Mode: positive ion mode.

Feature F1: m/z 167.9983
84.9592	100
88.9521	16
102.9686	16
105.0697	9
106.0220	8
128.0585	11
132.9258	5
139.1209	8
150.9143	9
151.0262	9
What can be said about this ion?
Likely inorganic or metal-containing ion. Confidence 0.65. tR 155 s.

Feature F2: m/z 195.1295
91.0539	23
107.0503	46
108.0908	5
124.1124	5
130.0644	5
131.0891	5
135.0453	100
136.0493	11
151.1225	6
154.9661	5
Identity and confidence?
No formula scored well. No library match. tR 163 s.

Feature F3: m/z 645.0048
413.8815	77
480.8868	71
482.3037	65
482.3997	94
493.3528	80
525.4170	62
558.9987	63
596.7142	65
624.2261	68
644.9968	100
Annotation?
Likely inorganic or metal-containing ion. Confidence 0.65. tR 224 s.

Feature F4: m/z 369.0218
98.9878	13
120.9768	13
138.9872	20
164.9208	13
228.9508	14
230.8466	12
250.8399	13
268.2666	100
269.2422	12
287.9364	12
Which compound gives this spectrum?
Likely inorganic or metal-containing ion. Confidence 0.65. tR 321 s.

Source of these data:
Acquired on: maXis
Run type: blank
Method: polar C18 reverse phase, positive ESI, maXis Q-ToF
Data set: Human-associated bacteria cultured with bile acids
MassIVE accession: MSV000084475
